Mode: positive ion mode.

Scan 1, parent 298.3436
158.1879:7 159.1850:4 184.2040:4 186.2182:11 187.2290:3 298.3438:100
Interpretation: Ion formula C20H44N+; adduct and structure open. A better scan would help confirm this. Eluted at 8.1 min.

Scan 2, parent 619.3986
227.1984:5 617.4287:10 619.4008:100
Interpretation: Best ion formula, uncertain: C30H60NaO11+. A better scan would help confirm this. Eluted at 8.2 min.

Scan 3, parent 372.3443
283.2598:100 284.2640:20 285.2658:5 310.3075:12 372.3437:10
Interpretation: Best ion formula, uncertain: C22H46NO3+. Estimated probability 0.75. Eluted at 8.3 min.
Annotated peaks: 283.2598: C18H35O2+ (loss of C4H11NO); 310.3075: C20H40NO+ (loss of C2H6O2); 372.3437: C22H46NO3+ (precursor)

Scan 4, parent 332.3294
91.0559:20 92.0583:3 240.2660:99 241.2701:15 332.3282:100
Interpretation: Tentatively dodecyl-[(4-ethylphenyl)methyl]-dimethylazanium, CCCCCCCCCCCC[N+](C)(C)Cc1ccc(CC)cc1 or a related isomer (C23H42N, [M]+). A better scan would help confirm this. Estimated probability 0.54. Eluted at 8.4 min.
Annotated peaks: 91.0559: C7H7+; 240.2660: C16H34N+ (loss of C7H8); 332.3282: C23H42N+ (precursor)
Possible structures for C23H42N [M]+ (probability): dodecyl-[(4-ethylphenyl)methyl]-dimethylazanium, CCCCCCCCCCCC[N+](C)(C)Cc1ccc(CC)cc1: 0.54; other: 0.46

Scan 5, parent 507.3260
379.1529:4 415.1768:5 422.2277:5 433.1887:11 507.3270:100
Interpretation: Best ion formula, uncertain: C29H47O7+. A better scan would help confirm this. Eluted at 8.4 min.

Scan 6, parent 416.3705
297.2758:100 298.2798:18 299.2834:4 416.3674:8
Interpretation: Best ion formula, uncertain: C24H50NO4+. Estimated probability 0.75. Eluted at 8.4 min.
Annotated peaks: 297.2758: C19H37O2+ (loss of C5H13NO2)
Possible structures for C24H50NO4 [M]+ (probability): CCCCCCCCCCCCCCCCC(=O)OCC[N+](C)(CCO)CCO (in silico): 0.11; other: 0.89

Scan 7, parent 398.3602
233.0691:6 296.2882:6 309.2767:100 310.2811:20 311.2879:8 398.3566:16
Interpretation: Ion formula C24H48NO3+; adduct and structure open. Likely class: Fatty Acyls. A better scan would help confirm this. Estimated probability 0.96. Eluted at 8.5 min.
Annotated peaks: 309.2767: C20H37O2+ (loss of C4H11NO)
Possible structures for C24H48NO3 [M]+ (probability): CCCCCCCCC=CCCCCCCCC(=O)OCC[N+](C)(C)CCO: 0.18; other: 0.82

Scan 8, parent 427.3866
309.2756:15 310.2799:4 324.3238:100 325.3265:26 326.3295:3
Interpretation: Tentatively carboxymethyl-dimethyl-[3-(octadecanoylamino)propyl]azanium, CCCCCCCCCCCCCCCCCC(=O)NCCC[N+](C)(C)CC(=O)[O-] or a related isomer (C25H50N2O3, [M+H]+). Estimated probability 0.68. Eluted at 8.5 min.
Annotated peaks: 309.2756: C20H37O2+ (loss of C5H14N2O); 324.3238: C21H42NO+ (loss of C4H9NO2)
Possible structures for C25H50N2O3 [M+H]+ (probability): carboxymethyl-dimethyl-[3-(octadecanoylamino)propyl]azanium, CCCCCCCCCCCCCCCCCC(=O)NCCC[N+](C)(C)CC(=O)[O-]: 0.68; CC(C)CCCCCCCCCCCCCCC(=O)NCCC[N+](C)(C)CC(=O)[O-]: 0.06; other: 0.26

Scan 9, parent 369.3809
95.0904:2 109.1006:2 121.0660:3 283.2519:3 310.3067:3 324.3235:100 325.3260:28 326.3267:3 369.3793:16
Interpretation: [M+H]+ of C23H48N2O; probably Stearamidopropyl dimethylamine, CCCCCCCCCCCCCCCCCC(=O)NCCCN(C)C or a near isomer. Likely class: Fatty Acyls. Estimated probability 0.80. Eluted at 8.6 min.
Annotated peaks: 324.3235: C21H42NO+ (loss of C2H7N); 369.3793: C23H49N2O+ (precursor)
Possible structures for C23H48N2O [M+H]+ (probability): Stearamidopropyl dimethylamine, CCCCCCCCCCCCCCCCCC(=O)NCCCN(C)C: 0.80; other: 0.20

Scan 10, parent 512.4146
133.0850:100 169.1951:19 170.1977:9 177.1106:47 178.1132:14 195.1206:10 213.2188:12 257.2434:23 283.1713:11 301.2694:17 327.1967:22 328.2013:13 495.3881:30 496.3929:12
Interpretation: Tentatively Dodecylheptaglycol, CCCCCCCCCCCCOCCOCCOCCOCCOCCOCCOCCO or a related isomer (C26H54O8, [M+NH4]+). Likely class: Organooxygen compounds. Estimated probability 0.64. Eluted at 8.6 min.
Annotated peaks: 133.0850: C6H13O3+; 169.1951: C12H25+; 195.1206: C8H19O5+; 213.2188: C14H29O+; 495.3881: C26H55O8+ (loss of NH3)
Possible structures for C26H54O8 [M+NH4]+ (probability): Dodecylheptaglycol, CCCCCCCCCCCCOCCOCCOCCOCCOCCOCCOCCO: 0.64; other: 0.36

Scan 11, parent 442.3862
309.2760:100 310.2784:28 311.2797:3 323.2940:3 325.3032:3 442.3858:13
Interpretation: Best ion formula, uncertain: C26H52NO4+. A better scan would help confirm this. Estimated probability 0.87. Eluted at 8.7 min.
Annotated peaks: 309.2760: C20H37O2+ (loss of C6H15NO2); 442.3858: C26H52NO4+ (precursor)

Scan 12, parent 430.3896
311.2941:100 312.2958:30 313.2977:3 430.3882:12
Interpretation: Tentatively bis(2-hydroxyethyl)-methyl-(2-octadecanoyloxyethyl)azanium, CCCCCCCCCCCCCCCCCC(=O)OCC[N+](C)(CCO)CCO or a related isomer (C25H52NO4, [M]+). Estimated probability 0.62. Eluted at 8.8 min.
Annotated peaks: 311.2941: C20H39O2+ (loss of C5H13NO2); 430.3882: C25H52NO4+ (precursor)
Possible structures (probability): bis(2-hydroxyethyl)-methyl-(2-octadecanoyloxyethyl)azanium, CCCCCCCCCCCCCCCCCC(=O)OCC[N+](C)(CCO)CCO as [M]+: 0.62; 2-(2-prop-2-enoxyethoxy)ethyl octadecanoate, C=CCOCCOCCOC(=O)CCCCCCCCCCCCCCCCC as [M+NH4]+: 0.04; 2-[2-[2-(methylamino)ethoxy]ethoxy]ethyl octadecanoate, CCCCCCCCCCCCCCCCCC(=O)OCCOCCOCCNC as [M+H]+: 0.03; other: 0.31

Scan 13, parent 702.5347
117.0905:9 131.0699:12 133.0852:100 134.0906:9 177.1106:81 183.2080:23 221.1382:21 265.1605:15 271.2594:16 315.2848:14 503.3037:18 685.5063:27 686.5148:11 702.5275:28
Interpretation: Likely formula C35H72O12 ([M+NH4]+, ion C35H76NO12+). Likely class: Organooxygen compounds. Estimated probability 0.80. Eluted at 9.0 min.
Annotated peaks: 117.0905: C6H13O2+; 131.0699: C6H11O3+; 133.0852: C6H13O3+; 221.1382: C10H21O5+; 265.1605: C19H21O+; 503.3037: C22H47O12+ (loss of C13H29N); 685.5063: C35H73O12+ (loss of NH3); 702.5275: C35H76NO12+ (precursor)
Possible structures for C35H72O12 [M+NH4]+ (probability): CCCCCCCCCCCCCOCCOCCOCCOCCOCCOCCOCCOCCOCCOCCOCCO: 0.32; CC(C)CCCCCCCCCCOCCOCCOCCOCCOCCOCCOCCOCCOCCOCCOCCO: 0.04; other: 0.64

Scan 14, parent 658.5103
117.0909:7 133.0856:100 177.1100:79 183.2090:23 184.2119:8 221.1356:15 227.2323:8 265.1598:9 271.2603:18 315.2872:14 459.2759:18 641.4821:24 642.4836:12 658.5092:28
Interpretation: Tentatively C13-Alcohol-10-ethoxylate, CCCCCCCCCCCCCOCCOCCOCCOCCOCCOCCOCCOCCOCCOCCO or a related isomer (C33H68O11, [M+NH4]+). Likely class: Organooxygen compounds. Estimated probability 0.52. Eluted at 9.0 min.
Annotated peaks: 117.0909: C6H13O2+; 133.0856: C6H13O3+; 183.2090: C13H27+; 221.1356: C10H21O5+; 265.1598: C19H21O+; 271.2603: C17H35O2+; 315.2872: C19H39O3+; 459.2759: C20H43O11+ (loss of C13H29N); 641.4821: C33H69O11+ (loss of NH3); 642.4836: C32H68NO11+ (loss of CH4); 658.5092: C33H72NO11+ (precursor)
Possible structures for C33H68O11 [M+NH4]+ (probability): C13-Alcohol-10-ethoxylate, CCCCCCCCCCCCCOCCOCCOCCOCCOCCOCCOCCOCCOCCOCCO: 0.41; CC(C)CCCCCCCCCCOCCOCCOCCOCCOCCOCCOCCOCCOCCOCCO: 0.04; other: 0.55

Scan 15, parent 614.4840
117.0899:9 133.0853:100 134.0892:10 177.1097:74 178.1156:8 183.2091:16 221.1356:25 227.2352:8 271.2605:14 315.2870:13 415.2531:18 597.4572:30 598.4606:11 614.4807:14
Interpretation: Tentatively CCCCCCCCCCCCCOCCOCCOCCOCCOCCOCCOCCOCCOCCO or a related isomer (C31H64O10, [M+NH4]+). Likely class: Organooxygen compounds. Estimated probability 0.51. Eluted at 9.0 min.
Annotated peaks: 117.0899: C6H13O2+; 133.0853: C6H13O3+; 183.2091: C13H27+; 221.1356: C10H21O5+; 227.2352: C15H31O+; 271.2605: C17H35O2+; 315.2870: C19H39O3+; 415.2531: C18H39O10+ (loss of C13H29N); 597.4572: C31H65O10+ (loss of NH3); 614.4807: C31H68NO10+ (precursor)
Possible structures for C31H64O10 [M+NH4]+ (probability): CCCCCCCCCCCCCOCCOCCOCCOCCOCCOCCOCCOCCOCCO: 0.37; CC(C)CCCCCCCCCCOCCOCCOCCOCCOCCOCCOCCOCCOCCO: 0.06; CCCCCCCCCCC(C)COCCOCCOCCOCCOCCOCCOCCOCCOCCO: 0.04; other: 0.53

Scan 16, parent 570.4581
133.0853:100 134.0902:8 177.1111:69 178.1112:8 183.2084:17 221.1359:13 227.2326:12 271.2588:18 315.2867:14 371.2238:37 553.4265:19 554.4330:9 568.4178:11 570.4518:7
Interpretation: Likely formula C29H60O9 ([M+NH4]+, ion C29H64NO9+). Likely class: Organooxygen compounds. Estimated probability 0.87. Eluted at 9.1 min.
Annotated peaks: 133.0853: C6H13O3+; 221.1359: C10H21O5+; 371.2238: C16H35O9+ (loss of C13H29N); 553.4265: C29H61O9+ (loss of NH3); 570.4518: C29H64NO9+ (precursor)
Possible structures for C29H60O9 [M+NH4]+ (probability): CCCCCCCCCCCCCOCCOCCOCCOCCOCCOCCOCCOCCO: 0.32; CC(C)CCCCCCCCCCOCCOCCOCCOCCOCCOCCOCCOCCO: 0.07; other: 0.61

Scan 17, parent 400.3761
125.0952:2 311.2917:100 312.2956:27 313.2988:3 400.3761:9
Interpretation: Tentatively 2-hydroxyethyl-dimethyl-(2-octadecanoyloxyethyl)azanium, CCCCCCCCCCCCCCCCCC(=O)OCC[N+](C)(C)CCO or a related isomer (C24H50NO3, [M]+). Estimated probability 0.59. Eluted at 9.1 min.
Annotated peaks: 311.2917: C20H39O2+ (loss of C4H11NO); 400.3761: C24H50NO3+ (precursor)
Possible structures for C24H50NO3 [M]+ (probability): 2-hydroxyethyl-dimethyl-(2-octadecanoyloxyethyl)azanium, CCCCCCCCCCCCCCCCCC(=O)OCC[N+](C)(C)CCO: 0.59; other: 0.41

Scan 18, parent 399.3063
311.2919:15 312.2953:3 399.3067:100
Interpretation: Tentatively 2-[2-[2-(2-tridecan-7-yloxyethoxy)ethoxy]ethoxy]ethanol, CCCCCCC(CCCCCC)OCCOCCOCCOCCO or a related isomer (C21H44O5, [M+Na]+). Likely class: Organooxygen compounds. This ion alone may not settle the call. Estimated probability 0.52. Eluted at 9.1 min.
Annotated peaks: 311.2919: C20H39O2+ (loss of CH5NaO3); 399.3067: C21H44NaO5+ (precursor)

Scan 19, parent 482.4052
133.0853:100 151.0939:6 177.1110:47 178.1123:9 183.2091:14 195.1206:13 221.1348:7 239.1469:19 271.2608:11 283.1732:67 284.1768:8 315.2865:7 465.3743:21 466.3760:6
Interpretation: Likely formula C25H52O7 ([M+NH4]+, ion C25H56NO7+). Likely class: Organooxygen compounds. Estimated probability 0.87. Eluted at 9.1 min.
Annotated peaks: 183.2091: C13H27+; 195.1206: C8H19O5+; 239.1469: C10H23O6+; 283.1732: C12H27O7+ (loss of C13H29N); 465.3743: C25H53O7+ (loss of NH3)
Possible structures for C25H52O7 [M+NH4]+ (probability): CCCCCCCCCCCCCOCCOCCOCCOCCOCCOCCO: 0.24; CCCCCCCCCCCC(C)OCCOCCOCCOCCOCCOCCO (in silico): 0.08; other: 0.68

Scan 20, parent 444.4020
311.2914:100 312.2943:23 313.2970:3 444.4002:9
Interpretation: Best ion formula, uncertain: C26H54NO4+. Estimated probability 0.68. Eluted at 9.3 min.
Annotated peaks: 311.2914: C20H39O2+ (loss of C6H15NO2); 444.4002: C26H54NO4+ (precursor)
Possible structures for C26H54NO4 [M]+ (probability): CCCCCCCCCCCCCCCCCC(=O)OCC[N+](C)(C)CCOCCO (in silico): 0.11; other: 0.89

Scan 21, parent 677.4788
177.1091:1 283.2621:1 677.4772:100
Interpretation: Ion formula C34H70NaO11+; adduct and structure open. This ion alone may not settle the call. Eluted at 9.4 min.

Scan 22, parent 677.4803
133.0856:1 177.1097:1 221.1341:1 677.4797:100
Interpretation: Tentatively CCCCCCCCCCCCCCOCCOCCOCCOCCOCCOCCOCCOCCOCCOCCO or a related isomer (C34H70O11, [M+Na]+). Likely class: Organooxygen compounds. This ion alone may not settle the call. Estimated probability 0.51. Eluted at 9.5 min.
Annotated peaks: 133.0856: C6H13O3+; 221.1341: C17H17+; 677.4797: C34H70NaO11+ (precursor)

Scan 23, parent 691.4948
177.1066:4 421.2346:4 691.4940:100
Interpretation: Best ion formula, uncertain: C35H72NaO11+. A better scan would help confirm this. Eluted at 9.9 min.

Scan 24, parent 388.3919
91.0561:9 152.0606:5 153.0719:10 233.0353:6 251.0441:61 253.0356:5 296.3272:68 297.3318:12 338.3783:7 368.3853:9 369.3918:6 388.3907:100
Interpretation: Ion formula C27H50N+; adduct and structure open. A better scan would help confirm this. Some main peaks are unassigned, so the spectrum may be mixed. Eluted at 9.9 min.

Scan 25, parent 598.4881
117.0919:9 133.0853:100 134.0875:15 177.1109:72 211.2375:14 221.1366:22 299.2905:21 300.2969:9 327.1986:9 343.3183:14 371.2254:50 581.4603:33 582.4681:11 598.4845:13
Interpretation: Tentatively CCCCCCCCCCCCCCCOCCOCCOCCOCCOCCOCCOCCOCCO or a related isomer (C31H64O9, [M+NH4]+). Likely class: Organooxygen compounds. Estimated probability 0.51. Eluted at 10.0 min.
Annotated peaks: 117.0919: C6H13O2+; 371.2254: C16H35O9+; 581.4603: C31H65O9+ (loss of NH3); 598.4845: C31H68NO9+ (precursor)
Possible structures for C31H64O9 [M+NH4]+ (probability): CCCCCCCCCCCCCCCOCCOCCOCCOCCOCCOCCOCCOCCO: 0.41; other: 0.59

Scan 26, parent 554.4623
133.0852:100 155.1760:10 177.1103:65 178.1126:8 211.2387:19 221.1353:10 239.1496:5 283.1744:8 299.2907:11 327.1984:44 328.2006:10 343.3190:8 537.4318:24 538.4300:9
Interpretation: Tentatively CCCCCCCCCCCCCCCOCCOCCOCCOCCOCCOCCOCCO or a related isomer (C29H60O8, [M+NH4]+). Likely class: Organooxygen compounds. Estimated probability 0.54. Eluted at 10.0 min.
Annotated peaks: 239.1496: C10H23O6+; 283.1744: C12H27O7+; 299.2907: C19H39O2+; 327.1984: C14H31O8+; 537.4318: C29H61O8+ (loss of NH3); 538.4300: C28H60NO8+ (loss of CH4)
Possible structures for C29H60O8 [M+NH4]+ (probability): CCCCCCCCCCCCCCCOCCOCCOCCOCCOCCOCCOCCO: 0.54; other: 0.46

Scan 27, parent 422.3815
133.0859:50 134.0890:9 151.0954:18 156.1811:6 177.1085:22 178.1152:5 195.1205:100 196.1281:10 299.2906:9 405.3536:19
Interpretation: Tentatively 2-[2-[2-(2-pentadecoxyethoxy)ethoxy]ethoxy]ethanol, CCCCCCCCCCCCCCCOCCOCCOCCOCCO or a related isomer (C23H48O5, [M+NH4]+). Likely class: Organooxygen compounds. Estimated probability 0.68. Eluted at 10.1 min.
Annotated peaks: 151.0954: C6H15O4+; 195.1205: C8H19O5+; 405.3536: C23H49O5+ (loss of NH3)
Possible structures for C23H48O5 [M+NH4]+ (probability): 2-[2-[2-(2-pentadecoxyethoxy)ethoxy]ethoxy]ethanol, CCCCCCCCCCCCCCCOCCOCCOCCOCCO: 0.68; other: 0.32

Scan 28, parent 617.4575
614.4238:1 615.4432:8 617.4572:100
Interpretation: Ion formula C32H66NaO9+; adduct and structure open. This ion alone may not settle the call. Eluted at 10.4 min.

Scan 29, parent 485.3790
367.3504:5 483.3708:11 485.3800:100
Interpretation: Best ion formula, uncertain: C26H54NaO6+. This ion alone may not settle the call. Eluted at 10.6 min.

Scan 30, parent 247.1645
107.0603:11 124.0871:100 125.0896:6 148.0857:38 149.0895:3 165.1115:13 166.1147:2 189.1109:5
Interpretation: Best ion formula, uncertain: C12H19N6+. Estimated probability 0.74. Eluted at 14.2 min.
Annotated peaks: 107.0603: C6H7N2+ (loss of C6H12N4); 124.0871: C6H10N3+ (loss of C6H9N3); 148.0857: C8H10N3+ (loss of C4H9N3); 165.1115: C8H13N4+ (loss of C4H6N2)

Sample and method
Organism listed for the study: Homo sapiens
Instrument: maXis
Material: child mattress dust
Health: no asthma
Data set: Mattress Dust
Keywords: asthma
